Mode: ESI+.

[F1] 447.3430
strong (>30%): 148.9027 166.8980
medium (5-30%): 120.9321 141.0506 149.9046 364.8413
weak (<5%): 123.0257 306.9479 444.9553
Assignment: Tentative composition C28H47O4+. A better scan would help confirm this. Much of the strong signal is not assigned to this ion. RT 9.4 min.

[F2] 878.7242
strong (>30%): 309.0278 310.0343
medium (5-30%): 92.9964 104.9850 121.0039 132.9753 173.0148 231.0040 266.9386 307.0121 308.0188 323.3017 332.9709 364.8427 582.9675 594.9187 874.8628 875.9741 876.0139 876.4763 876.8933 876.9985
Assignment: Tentative composition C56H96NO6+. RT 9.4 min.

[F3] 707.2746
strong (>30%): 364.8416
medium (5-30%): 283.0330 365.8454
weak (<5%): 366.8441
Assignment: Tentative composition C40H44NaO10+. This ion alone may not settle the call. Much of the strong signal is not assigned to this ion. RT 9.5 min.

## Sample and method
Sample origin: Homo sapiens
Acquired on: maXis
Preparation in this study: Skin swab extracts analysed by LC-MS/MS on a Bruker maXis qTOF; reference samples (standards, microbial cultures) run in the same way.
Material: skin swab
Title: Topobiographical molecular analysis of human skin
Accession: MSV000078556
